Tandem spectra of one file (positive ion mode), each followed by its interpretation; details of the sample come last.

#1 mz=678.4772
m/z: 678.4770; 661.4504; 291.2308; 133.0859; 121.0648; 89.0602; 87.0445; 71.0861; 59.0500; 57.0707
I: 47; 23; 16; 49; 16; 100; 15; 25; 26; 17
label: C35H68NO11+ precursor; -; -; C6H13O3+; C8H9O+; C4H9O2+; C4H7O2+; C5H11+; C3H7O+; C4H9+
Identity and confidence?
Tentatively CC(C)CCCCCCc1ccc(OCCOCCOCCOCCOCCOCCOCCOCCOCCOCCO)cc1 or a related isomer (C35H64O11, [M+NH4]+). Likely class: Phenol ethers. Confidence 0.52. Retention time: 187 s.
Chance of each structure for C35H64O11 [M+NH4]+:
  CCCCCCCCCc1ccc(OCCOCCOCCOCCOCCOCCOCCOCCOCCOCCO)cc1 29%
  CCCCCCC(C)(C)c1ccc(OCCOCCOCCOCCOCCOCCOCCOCCOCCOCCO)cc1 14%
  CC(C)C(C)CC(C)(C)c1ccc(OCCOCCOCCOCCOCCOCCOCCOCCOCCOCCO)cc1 6%
  CC(C)CCCCCCc1ccc(OCCOCCOCCOCCOCCOCCOCCOCCOCCOCCO)cc1 3%
  other 48%

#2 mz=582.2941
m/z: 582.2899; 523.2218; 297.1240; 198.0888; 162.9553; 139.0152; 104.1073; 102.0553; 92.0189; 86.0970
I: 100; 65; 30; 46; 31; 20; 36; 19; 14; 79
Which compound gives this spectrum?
Losses from the precursor: C3H9N to 523.2218. Small ions: 104.1073 C5H14NO+, 102.0553 C4H8NO2+, 86.0970 C5H12N+. Often a marker: 104.1073 (choline), 86.0970 (leucine or isoleucine immonium); isomers are possible. Formula: undetermined. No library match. Retention time: 183 s.

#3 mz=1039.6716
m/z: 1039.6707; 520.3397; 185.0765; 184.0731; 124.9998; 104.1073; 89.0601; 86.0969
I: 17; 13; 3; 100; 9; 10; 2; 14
label: C52H101N2O14P2+ precursor; -; -; C5H15NO4P+; C2H6O4P+; C5H14NO+; -; C5H12N+
Which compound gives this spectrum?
Best ion formula, uncertain: C52H101N2O14P2+. Confidence 0.78. Retention time: 188 s.

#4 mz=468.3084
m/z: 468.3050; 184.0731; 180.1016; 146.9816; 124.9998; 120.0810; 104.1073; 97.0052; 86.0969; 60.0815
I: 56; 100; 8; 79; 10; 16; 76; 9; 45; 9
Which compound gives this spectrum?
Small ions: 120.0810 C8H10N+, 104.1073 C5H14NO+, 86.0969 C5H12N+, 60.0815 C3H10N+. Often a marker: 120.0810 (phenylalanine immonium), 104.1073 (choline); isomers are possible. Formula: undetermined. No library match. Retention time: 185 s.

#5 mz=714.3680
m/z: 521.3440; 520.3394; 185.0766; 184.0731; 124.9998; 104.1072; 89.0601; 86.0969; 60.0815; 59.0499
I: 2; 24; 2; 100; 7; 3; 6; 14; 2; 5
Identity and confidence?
Small ions: 89.0601 C4H9O2+, 86.0969 C5H12N+. Formula: undetermined. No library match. Retention time: 184 s.

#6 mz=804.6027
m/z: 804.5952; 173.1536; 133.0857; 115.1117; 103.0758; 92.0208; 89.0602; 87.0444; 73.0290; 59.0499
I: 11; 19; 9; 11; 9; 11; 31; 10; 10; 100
label: -; C10H21O2+; C6H13O3+; C7H15O+; C5H11O2+; -; C4H9O2+; C4H7O2+; C3H5O2+; C3H7O+
Best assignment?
Best ion formula, uncertain: C40H86NO14+. Confidence 0.62. Retention time: 185 s.

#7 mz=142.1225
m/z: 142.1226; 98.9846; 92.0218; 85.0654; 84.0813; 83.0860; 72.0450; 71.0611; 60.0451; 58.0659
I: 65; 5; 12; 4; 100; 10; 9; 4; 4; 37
label: C8H16NO+ precursor; -; -; -; C5H10N+ (C3H6O lost); C6H11+ (C2H5NO lost); C3H6NO+ (C5H10 lost); -; C2H6NO+ (C6H10 lost); C3H8N+ (C5H8O lost)
Which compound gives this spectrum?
Likely formula C8H15NO ([M+H]+, ion C8H16NO+). Confidence 0.71. Retention time: 187 s.

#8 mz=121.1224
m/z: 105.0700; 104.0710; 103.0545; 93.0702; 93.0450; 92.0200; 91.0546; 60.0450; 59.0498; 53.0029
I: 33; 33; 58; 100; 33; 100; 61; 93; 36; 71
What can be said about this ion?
Formula: undetermined. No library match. Retention time: 184 s.

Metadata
Source: Homo sapiens
Instrument: Q-Exactive MS
Study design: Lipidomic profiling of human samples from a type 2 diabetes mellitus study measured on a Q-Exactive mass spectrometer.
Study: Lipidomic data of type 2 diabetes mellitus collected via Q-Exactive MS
